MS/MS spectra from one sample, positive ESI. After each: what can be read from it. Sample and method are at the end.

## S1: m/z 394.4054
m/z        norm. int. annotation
81.0702    0.11       C6H9+
83.0858    0.18       C6H11+
95.0858    0.12       C7H11+
97.1014    0.15       C7H13+
100.1123   0.27       C6H14N+
109.1015   0.07       C8H13+
111.1171   0.10       C8H15+
116.1073   0.02
118.1229   1.00       C6H16NO+
123.1172   0.03
130.0654   0.04
198.1280   0.13
266.1914   0.05
333.1850   0.02
338.1877   0.04
394.4047   0.63       precursor
Assignment: Ion formula probably C26H52NO+. Eluted at 11.3 min.

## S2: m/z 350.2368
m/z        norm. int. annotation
79.0546    0.06       C6H7+
81.0702    0.08       C6H9+
82.0655    0.30       C5H8N+
83.0859    0.05       C6H11+
91.0546    0.02
93.0701    0.07       C7H9+
95.0856    0.07       C7H11+
96.0811    0.10       C6H10N+
97.1015    0.03
107.0857   0.04
109.1015   0.02
110.0971   0.03
121.1017   0.04
124.0064   0.06       C2H6NO3S+
135.1175   0.03
138.0221   0.06       C3H8NO3S+
150.0223   0.14       C4H8NO3S+
250.2535   0.62       C17H32N+ (loss of H4O4S)
332.2260   1.00       C17H34NO3S+ (loss of H2O)
Assignment: Likely formula C17H35NO4S ([M+H]+, ion C17H36NO4S+). Eluted at 11.4 min.

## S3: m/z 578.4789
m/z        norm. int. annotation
81.0701    0.10       C6H9+
93.0700    0.05       C7H9+
95.0857    0.15       C7H11+
102.0552   0.06       C4H8NO2+
105.0700   0.03       C8H9+
107.0856   0.08       C8H11+
109.1013   0.09       C8H13+
119.0857   0.04       C9H11+
121.1013   0.07       C9H13+
123.1169   0.09       C9H15+
128.0707   0.03       C6H10NO2+
132.0657   0.03       C5H10NO3+
133.1014   0.04       C10H13+
135.1170   0.08       C10H15+
137.1327   0.07       C10H17+
145.1015   0.03       C11H13+
147.1172   0.03       C11H15+
149.1327   0.05       C11H17+
159.1172   0.05       C12H15+
161.1330   0.04       C12H17+
163.1484   0.06       C12H19+
175.1485   0.03       C13H19+
191.1798   0.06       C14H23+
261.2220   0.03       C18H29O+
524.4473   0.03       C35H58NO2+ (loss of 3 H2O)
542.4578   0.06       C35H60NO3+ (loss of 2 H2O)
560.4685   0.13       C35H62NO4+ (loss of H2O)
578.4791   1.00       precursor
Assignment: Tentatively CC1(C)CCCC2(C)C1CCC1(C)C2CCC2C3(C)CCC(C(CO)CC(O)C(O)C(O)C(O)CN)C3CCC21C or a related isomer (C35H63NO5, [M+H]+). Eluted at 11.5 min.
Chance of each structure for C35H63NO5 [M+H]+: CC1(C)CCCC2(C)C1CCC1(C)C2CCC2C3(C)CCC(C(CO)CC(O)C(O)C(O)C(O)CN)C3CCC21C (35%); 35-Amino-30,31,32,33,34-bacteriohopanepentol, CC(C(O)C(O)C(O)C(O)C(O)CN)C1CCC2(C)C1CCC1(C)C2CCC2C3(C)CCCC(C)(C)C3CCC21C (8%); not listed (57%)

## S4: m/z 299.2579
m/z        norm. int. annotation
79.0545    0.22       C6H7+
81.0702    0.94       C6H9+
83.0858    0.61       C6H11+
91.0543    0.21       C7H7+
93.0701    0.39       C7H9+
95.0857    1.00       C7H11+
97.0649    0.20       C6H9O+
97.1014    0.62       C7H13+
105.0700   0.21       C8H9+
107.0857   0.32       C8H11+
109.1013   0.47       C8H13+
111.0806   0.14       C7H11O+
111.1170   0.24       C8H15+
119.0857   0.31       C9H11+
121.1013   0.55       C9H13+
123.1170   0.23       C9H15+
133.1014   0.32       C10H13+
135.1170   0.54       C10H15+
137.1329   0.13       C10H17+
139.1120   0.15       C9H15O+
147.1170   0.32       C11H15+
149.1327   0.12       C11H17+
153.1279   0.13       C10H17O+
161.1328   0.28       C12H17+
175.1482   0.14
217.1956   0.62       C16H25+ (loss of C2H10O3)
235.2061   0.45       C16H27O+ (loss of C2H8O2)
253.2166   0.13       C16H29O2+ (loss of C2H6O)
Assignment: A weak lead: FA 16:1;O ethyl ester, C18H34O3, [M+H]+. Eluted at 11.5 min.

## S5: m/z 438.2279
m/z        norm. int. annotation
72.0812    0.04       C4H10N+
81.0701    0.05       C6H9+
93.0702    0.03
95.0857    0.03
105.0701   0.02
109.1015   0.02
119.0857   0.03
133.1012   0.03
152.0569   0.03
161.1326   0.02
271.0602   0.06       C15H11O5+
285.0744   0.02
286.0810   0.07
286.1083   0.06       C16H16NO4+
286.1429   0.02
331.0963   0.02
333.1106   0.02
342.1352   0.04       C19H20NO5+ (loss of C7H12)
347.1291   0.02
362.1390   0.06
374.1510   0.02
377.1664   0.04
378.1710   0.03
389.1753   0.11       C25H25O4+ (loss of CH7NO)
392.2231   0.02
409.2013   0.06       C25H29O5+ (loss of CH3N)
420.2180   0.84       C26H30NO4+ (loss of H2O)
438.2296   1.00       precursor
Assignment: Ion formula probably C26H32NO5+. Eluted at 11.5 min.

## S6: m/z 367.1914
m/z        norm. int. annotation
95.0857    0.06       C7H11+
107.0856   0.05       C8H11+
109.1013   0.12       C8H13+
119.0857   0.04
121.1014   0.12       C9H13+
133.1013   0.07       C10H13+
161.0963   0.06       C11H13O+
189.0912   0.07       C12H13O2+
191.1069   0.06       C12H15O2+
203.1069   0.13       C13H15O2+
217.0865   0.23       C13H13O3+
217.1203   0.05
219.1020   0.16       C13H15O3+
229.1228   0.04
231.1017   0.08       C14H15O3+
243.1017   0.05       C15H15O3+
245.0814   0.05       C14H13O4+
245.1176   0.07       C15H17O3+
257.1174   0.17       C16H17O3+
259.1333   0.04
271.1328   0.09       C17H19O3+ (loss of C6H8O)
279.1387   0.04
283.1332   0.09       C18H19O3+ (loss of C5H8O)
297.1480   0.06       C19H21O3+ (loss of C4H6O)
311.2005   0.04
321.1851   0.12       C22H25O2+ (loss of CH2O2)
339.1962   1.00       C22H27O3+ (loss of CO)
367.1909   0.68       precursor
Assignment: Ion formula probably C23H27O4+. This ion alone may not settle the call. Eluted at 11.6 min.

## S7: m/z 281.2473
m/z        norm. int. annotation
79.0546    0.22       C6H7+
81.0702    0.81       C6H9+
83.0858    0.60       C6H11+
91.0544    0.27       C7H7+
93.0700    0.42       C7H9+
95.0857    1.00       C7H11+
97.0650    0.18       C6H9O+
97.1014    0.60       C7H13+
105.0701   0.22       C8H9+
107.0857   0.38       C8H11+
109.1013   0.61       C8H13+
111.0806   0.16       C7H11O+
111.1170   0.25       C8H15+
119.0858   0.26       C9H11+
121.1014   0.75       C9H13+
123.0806   0.16       C8H11O+
123.1169   0.30       C9H15+
125.0960   0.15       C8H13O+
133.0650   0.21
133.1013   0.36       C10H13+
135.1170   0.63       C10H15+
147.1171   0.25       C11H15+
151.1123   0.13       C10H15O+
151.1485   0.13       C11H19+
161.1327   0.30
217.1954   0.72       C16H25+ (loss of C2H8O2)
235.2057   0.51       C16H27O+ (loss of C2H6O)
281.2489   0.20       precursor
Assignment: A weak lead: FA 16:2 ethyl ester, C18H32O2, [M+H]+. Eluted at 11.6 min.

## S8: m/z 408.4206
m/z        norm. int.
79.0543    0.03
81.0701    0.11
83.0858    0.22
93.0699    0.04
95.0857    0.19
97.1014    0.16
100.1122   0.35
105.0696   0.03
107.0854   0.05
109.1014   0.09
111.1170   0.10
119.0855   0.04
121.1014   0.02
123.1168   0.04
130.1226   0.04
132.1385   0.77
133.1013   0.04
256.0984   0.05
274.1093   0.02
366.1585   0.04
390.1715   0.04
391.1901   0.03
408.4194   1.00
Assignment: Formula candidates: C27H54NO+ 0.76. The first would be C27H53NO as [M+H]+. Under C27H54NO+: fragment formulas: 133.1013 C10H13+, 132.1385 C7H18NO+, 130.1226 C7H16NO+, 123.1168 C9H15+, 119.0855 C9H11+, 111.1170 C8H15+, 109.1014 C8H13+, 107.0854 C8H11+, 105.0696 C8H9+, 100.1122 C6H14N+, 97.1014 C7H13+, 95.0857 C7H11+, 93.0699 C7H9+, 83.0858 C6H11+, 81.0701 C6H9+. Eluted at 11.6 min.

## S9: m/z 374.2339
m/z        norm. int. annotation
70.0656    0.02
71.0860    0.04       C5H11+
81.0701    0.14       C6H9+
83.0856    0.10       C6H11+
85.1013    0.02
93.0701    0.02
95.0856    0.12       C7H11+
96.0445    0.70       C5H6NO+
97.1013    0.09       C7H13+
104.9619   0.37       H2NaO3S+
107.0857   0.04       C8H11+
109.1013   0.08       C8H13+
111.1168   0.02
119.0858   0.02
121.1012   0.02
145.9886   0.18       C2H5NNaO3S+
252.2694   0.04
259.2392   0.05
274.2509   0.02
275.2346   0.10
339.1969   0.38
355.3776   0.04
356.2240   0.72       C17H35NNaO3S+ (loss of H2O)
374.2346   1.00       precursor
Assignment: Ion formula probably C17H37NNaO4S+. Eluted at 11.6 min.

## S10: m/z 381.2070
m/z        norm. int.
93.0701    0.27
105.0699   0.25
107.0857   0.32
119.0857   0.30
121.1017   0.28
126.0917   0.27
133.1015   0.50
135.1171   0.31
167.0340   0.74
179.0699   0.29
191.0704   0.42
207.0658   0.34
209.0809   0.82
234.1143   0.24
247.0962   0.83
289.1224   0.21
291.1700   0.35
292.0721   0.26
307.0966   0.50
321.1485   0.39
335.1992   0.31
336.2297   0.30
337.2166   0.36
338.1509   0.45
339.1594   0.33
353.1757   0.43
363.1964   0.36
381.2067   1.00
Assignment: Mass differences fit H2O to 363.1964, C2H4 to 353.1757, C3H6 to 339.1594, CO2 to 337.2166. Fragments with one fitting formula: 135.1171 C10H15+, 133.1015 C10H13+, 126.0917 C7H12NO+, 121.1017 C9H13+, 119.0857 C9H11+, 107.0857 C8H11+, 105.0699 C8H9+, 93.0701 C7H9+. Eluted at 11.6 min.

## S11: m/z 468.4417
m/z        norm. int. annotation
71.0859    0.02       C5H11+
81.0702    0.06       C6H9+
83.0859    0.02
84.0810    0.09       C5H10N+
85.0650    0.11       C5H9O+
85.1013    0.02
95.0857    0.03       C7H11+
97.1010    0.01
102.0915   0.34       C5H12NO+
109.1013   0.01
123.1171   0.05       C9H15+
128.1069   0.02
184.1705   0.01
311.2942   0.60       C20H39O2+
328.3221   0.07       C20H42NO2+
368.3531   0.60       C23H46NO2+
412.3788   0.01
468.4420   1.00       precursor
Assignment: Likely CCCCCCCCCCCCCCCCCC(=O)OCCN1C(C)(C)CC(O)CC1(C)C or a close isomer (C29H57NO3, [M+H]+). Eluted at 11.7 min.
Chance of each structure for C29H57NO3 [M+H]+: CCCCCCCCCCCCCCCCCC(=O)OCCN1C(C)(C)CC(O)CC1(C)C (71%); not listed (29%)

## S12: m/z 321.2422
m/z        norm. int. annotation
79.0545    0.42       C6H7+
81.0702    0.87       C6H9+
83.0857    0.26       C6H11+
91.0544    0.34       C7H7+
93.0700    0.59       C7H9+
95.0492    0.18       C6H7O+
95.0857    0.48       C7H11+
97.0651    0.19       C6H9O+
105.0701   0.43       C8H9+
107.0857   0.66       C8H11+
109.0651   0.30       C7H9O+
109.1014   0.36       C8H13+
119.0858   0.43       C9H11+
121.1014   0.35       C9H13+
123.0807   0.18       C8H11O+
123.1173   0.17       C9H15+
125.0963   0.21       C8H13O+
131.0856   0.23       C10H11+
133.1014   0.39       C10H13+
135.1170   0.27       C10H15+
145.1015   0.33       C11H13+
147.1170   0.31       C11H15+
149.0962   0.24       C10H13O+
159.1172   0.22       C12H15+
163.1121   0.20       C11H15O+
257.1907   0.16       C18H25O+ (loss of C2H8O2)
275.2007   1.00       C18H27O2+ (loss of C2H6O)
321.2412   0.37       precursor
Assignment: A weak lead: FA 18:4;O ethyl ester, C20H32O3, [M+H]+. Eluted at 11.7 min.

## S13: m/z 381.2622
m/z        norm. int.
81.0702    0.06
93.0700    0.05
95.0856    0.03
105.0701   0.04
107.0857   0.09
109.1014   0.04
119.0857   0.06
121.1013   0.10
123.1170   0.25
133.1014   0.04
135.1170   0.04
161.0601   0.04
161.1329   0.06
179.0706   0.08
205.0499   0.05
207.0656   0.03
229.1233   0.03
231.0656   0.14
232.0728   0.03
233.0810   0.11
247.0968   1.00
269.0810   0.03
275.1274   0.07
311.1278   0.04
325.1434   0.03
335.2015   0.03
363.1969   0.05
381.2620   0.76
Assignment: Ion formula probably C20H38NaO5+. This ion alone may not settle the call. Eluted at 11.7 min.

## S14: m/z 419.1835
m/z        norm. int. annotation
79.0546    0.03       C6H7+
81.0700    0.07       C6H9+
83.0494    0.01
83.0857    0.03       C6H11+
93.0699    0.04       C7H9+
95.0857    0.07       C7H11+
97.0651    0.02
99.0443    0.03       C5H7O2+
105.0701   0.04       C8H9+
107.0855   0.05       C8H11+
109.0647   0.03       C7H9O+
109.1013   0.04       C8H13+
119.0860   0.07       C9H11+
121.1014   0.04       C9H13+
123.0806   0.02
123.1172   0.02
125.0599   0.04       C7H9O2+
125.0963   0.02
131.0857   0.03       C10H11+
133.1013   0.04       C10H13+
135.1171   0.02
141.0549   0.03       C7H9O3+
145.1014   0.04       C11H13+
153.0549   0.57       C8H9O3+
157.1019   0.01
159.1170   0.04       C12H15+
161.1331   0.03       C12H17+
419.1835   1.00       precursor
Assignment: Ion formula probably C24H28NaO5+. This ion alone may not settle the call. Eluted at 11.7 min.

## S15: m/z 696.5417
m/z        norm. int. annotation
79.0545    0.05       C6H7+
81.0702    0.07       C6H9+
82.0654    0.03
83.0858    0.03
91.0544    0.05       C7H7+
93.0701    0.07       C7H9+
94.0653    0.10       C6H8N+
95.0731    0.04
95.0857    0.06       C7H11+
96.0809    0.04
105.0701   0.04       C8H9+
107.0856   0.04       C8H11+
109.1013   0.03
119.0857   0.04       C9H11+
121.1014   0.06       C9H13+
122.0965   0.02
133.1017   0.03
135.1171   0.02
233.2270   0.03
245.2265   0.04       C18H29+
250.2532   0.06       C17H32N+
262.2531   1.00       C18H32N+
272.2582   0.04
280.2633   0.05       C18H34NO+
516.4783   0.19       C34H62NO2+
518.4933   0.05       C34H64NO2+
534.4880   0.04
696.5513   0.02
Assignment: A weak lead: HexCer 34:3;O2, C40H73NO8, [M+H]+. Eluted at 11.8 min.

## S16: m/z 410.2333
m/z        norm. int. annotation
81.0701    0.04       C6H9+
93.0702    0.04       C7H9+
95.0857    0.04       C7H11+
105.0700   0.03       C8H9+
107.0857   0.05       C8H11+
119.0858   0.08       C9H11+
120.0810   0.03       C8H10N+
121.1011   0.03       C9H13+
133.0648   0.03       C9H9O+
133.1015   0.03       C10H13+
200.0824   0.03
228.0779   0.07       C14H12O3+•
255.1025   0.03       C16H15O3+
265.0868   0.07       C17H13O3+
267.1384   0.08       C18H19O2+
307.1324   0.07       C20H19O3+
319.1320   0.03
323.1659   0.04       C21H23O3+ (loss of C4H9NO)
324.1591   0.06       C20H22NO3+ (loss of C5H10O)
324.1970   0.03       C21H26NO2+ (loss of C4H6O2)
333.1492   0.03       C22H21O3+ (loss of C3H11NO)
350.1761   0.04       C22H24NO3+ (loss of C3H8O)
364.2291   0.03       C24H30NO2+ (loss of CH2O2)
368.1868   0.15       C22H26NO4+ (loss of C3H6)
375.1964   0.05       C25H27O3+ (loss of H2O + NH3)
392.2253   0.19
393.2068   0.08       C25H29O4+ (loss of NH3)
410.2340   1.00       precursor
Assignment: Ion formula probably C25H32NO4+. Eluted at 11.8 min.

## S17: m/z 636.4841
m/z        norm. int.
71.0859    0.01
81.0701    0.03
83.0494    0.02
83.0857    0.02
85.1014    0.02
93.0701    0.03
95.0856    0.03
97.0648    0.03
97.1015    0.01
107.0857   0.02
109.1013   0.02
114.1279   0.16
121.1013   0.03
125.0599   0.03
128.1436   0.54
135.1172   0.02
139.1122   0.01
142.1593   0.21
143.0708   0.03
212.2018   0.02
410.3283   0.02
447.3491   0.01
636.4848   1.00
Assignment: Formula candidates: C37H66NO7+ 0.83. Under C37H66NO7+: assigned ions: 143.0708 C7H11O3+, 142.1593 C9H20N+, 128.1436 C8H18N+, 125.0599 C7H9O2+, 121.1013 C9H13+, 114.1279 C7H16N+, 97.0648 C6H9O+, 95.0856 C7H11+, 93.0701 C7H9+, 81.0701 C6H9+. Eluted at 11.9 min.

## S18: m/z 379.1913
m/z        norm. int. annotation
81.0702    0.08       C6H9+
93.0701    0.11       C7H9+
95.0857    0.08       C7H11+
105.0701   0.09       C8H9+
107.0856   0.11       C8H11+
119.0858   0.14       C9H11+
121.1013   0.12       C9H13+
123.1170   0.10       C9H15+
133.1014   0.11       C10H13+
135.1171   0.09       C10H15+
217.0500   0.17       C12H9O4+
230.0580   0.12       C13H10O4+•
231.1012   0.06       C14H15O3+
239.1071   0.08       C16H15O2+
245.0809   0.57       C14H13O4+
253.1223   0.16       C17H17O2+
259.0942   0.06
261.1277   0.37       C19H17O+
281.0811   0.06       C17H13O4+ (loss of C7H14)
296.1039   0.14       C18H16O4+•
305.1168   0.10       C20H17O3+ (loss of C4H10O)
309.1121   0.12       C19H17O4+ (loss of C5H10)
311.1280   0.09       C19H19O4+ (loss of C5H8)
315.1739   0.11       C23H23O+ (loss of CH2O2 + H2O)
333.1852   0.06       C23H25O2+ (loss of CH2O2)
351.1960   0.29       C23H27O3+ (loss of CO)
361.1810   0.06       C24H25O3+ (loss of H2O)
379.1903   1.00       precursor
Assignment: Ion formula probably C24H27O4+. This ion alone may not settle the call. Eluted at 11.9 min.

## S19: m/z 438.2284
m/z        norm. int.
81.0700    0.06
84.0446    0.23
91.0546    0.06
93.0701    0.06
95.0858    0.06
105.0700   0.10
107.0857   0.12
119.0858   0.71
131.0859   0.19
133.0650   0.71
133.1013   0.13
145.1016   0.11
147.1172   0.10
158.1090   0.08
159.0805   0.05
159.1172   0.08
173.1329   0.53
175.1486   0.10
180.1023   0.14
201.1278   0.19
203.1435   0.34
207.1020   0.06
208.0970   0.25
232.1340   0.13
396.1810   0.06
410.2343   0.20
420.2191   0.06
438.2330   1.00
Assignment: Mass differences fit CO to 410.2343. Formula candidates: C26H32NO5+ 0.82; C21H37NNaO5S+ 0.13. The first would be C26H31NO5 as [M+H]+. Under C26H32NO5+: main product ions: 420.2191 C26H30NO4+, 410.2343 C25H32NO4+, 396.1810 C23H26NO5+, 232.1340 C14H18NO2+, 208.0970 C11H14NO3+, 207.1020 C12H15O3+, 203.1435 C14H19O+, 201.1278 C14H17O+, 180.1023 C10H14NO2+, 175.1486 C13H19+, 173.1329 C13H17+, 159.1172 C12H15+, 159.0805 C11H11O+, 147.1172 C11H15+, 145.1016 C11H13+, 133.1013 C10H13+, 133.0650 C9H9O+, 131.0859 C10H11+, 119.0858 C9H11+, 107.0857 C8H11+, 105.0700 C8H9+, 95.0858 C7H11+, 93.0701 C7H9+, 91.0546 C7H7+, 84.0446 C4H6NO+, 81.0700 C6H9+. Eluted at 11.9 min.

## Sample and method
Species named by the depositors: Solanum lycopersicum
MS platform: Q Exactive
Preparation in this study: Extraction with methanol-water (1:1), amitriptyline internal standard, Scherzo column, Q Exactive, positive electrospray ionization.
This injection: extract: methanol-water (1:1); method: Scherzo column, positive ESI, Q Exactive; material: soil
Title: Tomato Endophyte Positive Mode
